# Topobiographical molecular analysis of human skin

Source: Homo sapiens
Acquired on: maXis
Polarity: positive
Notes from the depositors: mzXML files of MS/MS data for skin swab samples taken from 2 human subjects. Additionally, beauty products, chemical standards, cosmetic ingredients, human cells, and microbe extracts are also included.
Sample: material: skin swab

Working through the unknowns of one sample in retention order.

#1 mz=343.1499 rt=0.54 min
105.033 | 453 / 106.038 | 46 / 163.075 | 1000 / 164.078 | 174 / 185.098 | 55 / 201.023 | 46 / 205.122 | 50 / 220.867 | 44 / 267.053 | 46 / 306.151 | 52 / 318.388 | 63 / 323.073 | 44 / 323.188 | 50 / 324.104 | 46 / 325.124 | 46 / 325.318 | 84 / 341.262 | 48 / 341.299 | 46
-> [M+H]+ of C20H22O5; a weak lead is Di(propylene glycol) dibenzoate, CC(COCC(C)OC(=O)c1ccccc1)OC(=O)c1ccccc1 or something close to it. A better scan would help confirm this. (p = 0.68).
Peak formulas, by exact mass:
m/z 105.033 C7H5O+
m/z 163.075 C10H11O2+
m/z 205.122 C13H17O2+
Chance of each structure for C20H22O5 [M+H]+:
Di(propylene glycol) dibenzoate, CC(COCC(C)OC(=O)c1ccccc1)OC(=O)c1ccccc1: 0.44
2-(2-benzoyloxypropoxy)propyl benzoate, CC(COC(=O)c1ccccc1)OCC(C)OC(=O)c1ccccc1: 0.08
3-(3-benzoyloxypropoxy)propyl benzoate, O=C(OCCCOCCCOC(=O)c1ccccc1)c1ccccc1: 0.07
2-(1-benzoyloxypropan-2-yloxy)propyl benzoate, CC(COC(=O)c1ccccc1)OC(C)COC(=O)c1ccccc1: 0.06
none of these: 0.35

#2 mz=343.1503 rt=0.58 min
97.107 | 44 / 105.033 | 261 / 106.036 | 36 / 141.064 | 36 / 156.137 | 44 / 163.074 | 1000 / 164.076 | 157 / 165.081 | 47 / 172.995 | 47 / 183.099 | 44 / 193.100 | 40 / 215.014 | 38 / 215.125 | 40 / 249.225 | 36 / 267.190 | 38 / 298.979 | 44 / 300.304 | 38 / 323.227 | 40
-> Tentatively Di(propylene glycol) dibenzoate, CC(COCC(C)OC(=O)c1ccccc1)OC(=O)c1ccccc1 (C20H22O5, [M+H]+). A better scan would help confirm this. (p = 0.51).
Peak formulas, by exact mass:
m/z 105.033 C7H5O+
m/z 163.074 C10H11O2+
m/z 183.099 C10H15O3+
Chance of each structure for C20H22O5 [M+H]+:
Di(propylene glycol) dibenzoate, CC(COCC(C)OC(=O)c1ccccc1)OC(=O)c1ccccc1: 0.51
2-(2-benzoyloxypropoxy)propyl benzoate, CC(COC(=O)c1ccccc1)OCC(C)OC(=O)c1ccccc1: 0.16
3-(3-benzoyloxypropoxy)propyl benzoate, O=C(OCCCOCCCOC(=O)c1ccccc1)c1ccccc1: 0.05
2-(1-benzoyloxypropan-2-yloxy)propyl benzoate, CC(COC(=O)c1ccccc1)OC(C)COC(=O)c1ccccc1: 0.05
none of these: 0.23

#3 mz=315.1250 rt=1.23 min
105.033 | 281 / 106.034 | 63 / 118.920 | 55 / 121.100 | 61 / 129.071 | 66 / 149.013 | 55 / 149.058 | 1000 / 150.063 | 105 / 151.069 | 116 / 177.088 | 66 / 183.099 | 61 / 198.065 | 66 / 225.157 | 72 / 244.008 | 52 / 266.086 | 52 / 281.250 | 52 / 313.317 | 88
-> Likely Diethylene glycol dibenzoate, O=C(OCCOCCOC(=O)c1ccccc1)c1ccccc1 (C18H18O5, [M+H]+). (p = 0.85).
Peak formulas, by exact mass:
m/z 105.033 C7H5O+ benzoyl
m/z 121.100 C9H13+
m/z 129.071 C10H9+
m/z 149.058 C9H9O2+ (piece *CCOC(=O)c1ccccc1)
m/z 183.099 C10H15O3+
Chance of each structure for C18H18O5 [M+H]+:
Diethylene glycol dibenzoate, O=C(OCCOCCOC(=O)c1ccccc1)c1ccccc1: 0.85
none of these: 0.15

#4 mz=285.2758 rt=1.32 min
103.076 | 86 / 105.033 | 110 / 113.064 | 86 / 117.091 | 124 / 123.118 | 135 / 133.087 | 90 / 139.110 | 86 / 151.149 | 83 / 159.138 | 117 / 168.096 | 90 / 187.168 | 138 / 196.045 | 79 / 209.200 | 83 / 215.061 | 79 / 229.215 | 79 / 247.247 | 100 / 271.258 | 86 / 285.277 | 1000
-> Ion formula probably C18H37O2+. A better scan would help confirm this.

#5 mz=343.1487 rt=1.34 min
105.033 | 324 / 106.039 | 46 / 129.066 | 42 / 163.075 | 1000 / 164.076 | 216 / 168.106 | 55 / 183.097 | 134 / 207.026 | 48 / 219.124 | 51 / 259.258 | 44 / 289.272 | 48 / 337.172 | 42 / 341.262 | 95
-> Likely Di(propylene glycol) dibenzoate, CC(COCC(C)OC(=O)c1ccccc1)OC(=O)c1ccccc1 or a close isomer (C20H22O5, [M+H]+). Class: Benzene and substituted derivatives. (p = 0.82).
Peak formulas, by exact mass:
m/z 105.033 C7H5O+
m/z 163.075 C10H11O2+
m/z 207.026 C10H7O5+
Chance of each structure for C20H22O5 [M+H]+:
Di(propylene glycol) dibenzoate, CC(COCC(C)OC(=O)c1ccccc1)OC(=O)c1ccccc1: 0.30
2-(2-benzoyloxypropoxy)propyl benzoate, CC(COC(=O)c1ccccc1)OCC(C)OC(=O)c1ccccc1: 0.11
3-(3-benzoyloxypropoxy)propyl benzoate, O=C(OCCCOCCCOC(=O)c1ccccc1)c1ccccc1: 0.10
2-(1-benzoyloxypropan-2-yloxy)propyl benzoate, CC(COC(=O)c1ccccc1)OC(C)COC(=O)c1ccccc1: 0.09
none of these: 0.40

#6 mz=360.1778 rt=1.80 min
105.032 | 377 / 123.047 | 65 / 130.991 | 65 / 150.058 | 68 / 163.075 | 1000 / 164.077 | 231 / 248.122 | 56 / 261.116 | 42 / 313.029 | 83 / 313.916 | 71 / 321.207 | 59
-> Likely Di(propylene glycol) dibenzoate, CC(COCC(C)OC(=O)c1ccccc1)OC(=O)c1ccccc1 or a close isomer (C20H22O5, [M+NH4]+). Class: Benzene and substituted derivatives. (p = 0.80).
Peak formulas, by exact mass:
m/z 105.032 C7H5O+
m/z 163.075 C10H11O2+
Chance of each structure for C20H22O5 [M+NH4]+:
Di(propylene glycol) dibenzoate, CC(COCC(C)OC(=O)c1ccccc1)OC(=O)c1ccccc1: 0.30
2-(2-benzoyloxypropoxy)propyl benzoate, CC(COC(=O)c1ccccc1)OCC(C)OC(=O)c1ccccc1: 0.14
2-(1-benzoyloxypropan-2-yloxy)propyl benzoate, CC(COC(=O)c1ccccc1)OC(C)COC(=O)c1ccccc1: 0.06
3-(3-benzoyloxypropoxy)propyl benzoate, O=C(OCCCOCCCOC(=O)c1ccccc1)c1ccccc1: 0.04
none of these: 0.46

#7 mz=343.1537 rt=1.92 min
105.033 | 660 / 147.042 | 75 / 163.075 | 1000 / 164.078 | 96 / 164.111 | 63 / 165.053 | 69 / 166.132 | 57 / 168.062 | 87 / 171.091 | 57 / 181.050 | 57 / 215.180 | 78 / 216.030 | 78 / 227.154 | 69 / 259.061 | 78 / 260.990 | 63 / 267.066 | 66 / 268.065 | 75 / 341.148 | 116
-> [M+H]+ of C20H22O5; a weak lead is Di(propylene glycol) dibenzoate, CC(COCC(C)OC(=O)c1ccccc1)OC(=O)c1ccccc1 or something close to it. A better scan would help confirm this. (p = 0.66).
Peak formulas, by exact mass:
m/z 105.033 C7H5O+
m/z 147.042 C9H7O2+
m/z 163.075 C10H11O2+
m/z 165.053 C9H9O3+
m/z 181.050 C9H9O4+
m/z 259.061 C14H11O5+ (C6H12 lost)
Chance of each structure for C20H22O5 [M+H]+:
Di(propylene glycol) dibenzoate, CC(COCC(C)OC(=O)c1ccccc1)OC(=O)c1ccccc1: 0.35
3-(3-benzoyloxypropoxy)propyl benzoate, O=C(OCCCOCCCOC(=O)c1ccccc1)c1ccccc1: 0.06
2-(2-benzoyloxypropoxy)propyl benzoate, CC(COC(=O)c1ccccc1)OCC(C)OC(=O)c1ccccc1: 0.06
3-(2-benzoyloxypropoxy)propyl benzoate, CC(COCCCOC(=O)c1ccccc1)OC(=O)c1ccccc1: 0.03
none of these: 0.50

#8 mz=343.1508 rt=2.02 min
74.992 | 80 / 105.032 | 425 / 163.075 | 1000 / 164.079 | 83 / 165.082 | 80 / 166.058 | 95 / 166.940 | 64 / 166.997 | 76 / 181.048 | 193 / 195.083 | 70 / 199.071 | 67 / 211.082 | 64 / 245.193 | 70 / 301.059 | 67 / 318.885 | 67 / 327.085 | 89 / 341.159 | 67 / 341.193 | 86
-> Tentatively Di(propylene glycol) dibenzoate, CC(COCC(C)OC(=O)c1ccccc1)OC(=O)c1ccccc1 (C20H22O5, [M+H]+). (p = 0.52).
Peak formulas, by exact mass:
m/z 105.032 C7H5O+
m/z 163.075 C10H11O2+
m/z 181.048 C9H9O4+
Chance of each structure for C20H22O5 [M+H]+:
Di(propylene glycol) dibenzoate, CC(COCC(C)OC(=O)c1ccccc1)OC(=O)c1ccccc1: 0.52
2-(2-benzoyloxypropoxy)propyl benzoate, CC(COC(=O)c1ccccc1)OCC(C)OC(=O)c1ccccc1: 0.08
3-(3-benzoyloxypropoxy)propyl benzoate, O=C(OCCCOCCCOC(=O)c1ccccc1)c1ccccc1: 0.06
none of these: 0.34

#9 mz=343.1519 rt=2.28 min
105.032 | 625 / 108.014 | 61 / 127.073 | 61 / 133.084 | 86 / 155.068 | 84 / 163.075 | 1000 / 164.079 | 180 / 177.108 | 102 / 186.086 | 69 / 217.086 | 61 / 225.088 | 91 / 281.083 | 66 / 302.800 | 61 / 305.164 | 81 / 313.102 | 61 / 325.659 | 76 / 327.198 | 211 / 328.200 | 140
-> [M+H]+ of C20H22O5; a weak lead is Di(propylene glycol) dibenzoate, CC(COCC(C)OC(=O)c1ccccc1)OC(=O)c1ccccc1 or something close to it. (p = 0.68).
Peak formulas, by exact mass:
m/z 105.032 C7H5O+
m/z 155.068 C8H11O3+
m/z 163.075 C10H11O2+
m/z 217.086 C13H13O3+
m/z 225.088 C15H13O2+
Chance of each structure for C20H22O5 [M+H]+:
Di(propylene glycol) dibenzoate, CC(COCC(C)OC(=O)c1ccccc1)OC(=O)c1ccccc1: 0.42
2-(2-benzoyloxypropoxy)propyl benzoate, CC(COC(=O)c1ccccc1)OCC(C)OC(=O)c1ccccc1: 0.23
3-(3-benzoyloxypropoxy)propyl benzoate, O=C(OCCCOCCCOC(=O)c1ccccc1)c1ccccc1: 0.11
none of these: 0.24

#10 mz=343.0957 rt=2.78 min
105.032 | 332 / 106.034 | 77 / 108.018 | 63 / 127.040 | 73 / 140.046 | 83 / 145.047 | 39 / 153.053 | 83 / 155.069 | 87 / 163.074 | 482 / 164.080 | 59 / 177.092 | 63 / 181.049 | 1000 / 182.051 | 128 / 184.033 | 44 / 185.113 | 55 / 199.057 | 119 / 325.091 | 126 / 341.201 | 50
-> Ion formula probably C22H15O4+. May be an in-source fragment.

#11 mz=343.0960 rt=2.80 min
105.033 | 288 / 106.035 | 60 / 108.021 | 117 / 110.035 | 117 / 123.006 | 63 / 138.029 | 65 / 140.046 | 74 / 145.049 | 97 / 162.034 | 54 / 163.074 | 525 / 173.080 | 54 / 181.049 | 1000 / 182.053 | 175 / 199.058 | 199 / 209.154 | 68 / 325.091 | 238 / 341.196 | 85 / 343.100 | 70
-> Ion formula probably C22H15O4+. May be an in-source fragment.

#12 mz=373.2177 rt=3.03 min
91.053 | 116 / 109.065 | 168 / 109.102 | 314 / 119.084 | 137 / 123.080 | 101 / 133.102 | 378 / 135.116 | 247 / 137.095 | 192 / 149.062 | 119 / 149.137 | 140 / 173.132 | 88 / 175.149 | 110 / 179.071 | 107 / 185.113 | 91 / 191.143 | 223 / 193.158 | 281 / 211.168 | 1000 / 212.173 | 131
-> Ion formula probably C19H33O7+. A better scan would help confirm this. (p = 0.85).
Peak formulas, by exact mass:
m/z 91.053 C7H7+
m/z 109.065 C7H9O+
m/z 109.102 C8H13+
m/z 119.084 C9H11+
m/z 123.080 C8H11O+
m/z 135.116 C10H15+
m/z 137.095 C9H13O+
m/z 173.132 C13H17+
m/z 179.071 C10H11O3+
m/z 191.143 C13H19O+
m/z 193.158 C13H21O+
m/z 211.168 C13H23O2+

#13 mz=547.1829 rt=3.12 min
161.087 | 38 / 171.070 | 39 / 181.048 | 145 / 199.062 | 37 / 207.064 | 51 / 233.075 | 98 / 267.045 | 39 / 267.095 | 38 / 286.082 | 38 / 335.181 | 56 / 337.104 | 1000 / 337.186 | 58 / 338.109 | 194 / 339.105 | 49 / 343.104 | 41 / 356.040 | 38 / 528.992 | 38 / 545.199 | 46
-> Ion formula probably C25H32NaO12+. This spectrum alone may not be enough to confirm it. (p = 0.67).
Peak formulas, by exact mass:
m/z 233.075 C11H14NaO4+
m/z 337.104 C18H18NaO5+
m/z 343.104 C15H19O9+
Chance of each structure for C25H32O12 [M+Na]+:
COc1cc(C(=O)OCC2OC(Oc3c(OC)cc(CCCO)cc3OC)C(O)C(O)C2O)ccc1O (in silico): 0.13
none of these: 0.87

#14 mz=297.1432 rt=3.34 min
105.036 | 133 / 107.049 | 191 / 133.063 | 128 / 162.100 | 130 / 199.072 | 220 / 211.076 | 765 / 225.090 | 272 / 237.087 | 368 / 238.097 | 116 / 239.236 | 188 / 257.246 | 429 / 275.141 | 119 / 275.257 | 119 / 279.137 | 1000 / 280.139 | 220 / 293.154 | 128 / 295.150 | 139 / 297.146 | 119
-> Ion formula probably C15H17N6O+.

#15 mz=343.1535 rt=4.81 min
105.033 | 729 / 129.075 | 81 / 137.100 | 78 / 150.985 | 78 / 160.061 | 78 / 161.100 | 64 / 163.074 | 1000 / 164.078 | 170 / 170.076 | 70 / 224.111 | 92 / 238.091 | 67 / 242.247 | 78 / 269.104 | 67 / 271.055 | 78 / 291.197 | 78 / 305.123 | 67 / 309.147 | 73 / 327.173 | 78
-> [M+H]+ of C20H22O5; a weak lead is Di(propylene glycol) dibenzoate, CC(COCC(C)OC(=O)c1ccccc1)OC(=O)c1ccccc1 or something close to it. (p = 0.62).
Peak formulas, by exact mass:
m/z 105.033 C7H5O+
m/z 163.074 C10H11O2+
Chance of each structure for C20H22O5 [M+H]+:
Di(propylene glycol) dibenzoate, CC(COCC(C)OC(=O)c1ccccc1)OC(=O)c1ccccc1: 0.42
2-(2-benzoyloxypropoxy)propyl benzoate, CC(COC(=O)c1ccccc1)OCC(C)OC(=O)c1ccccc1: 0.23
3-(3-benzoyloxypropoxy)propyl benzoate, O=C(OCCCOCCCOC(=O)c1ccccc1)c1ccccc1: 0.11
3-(2-benzoyloxypropoxy)propyl benzoate, CC(COCCCOC(=O)c1ccccc1)OC(=O)c1ccccc1: 0.03
none of these: 0.21
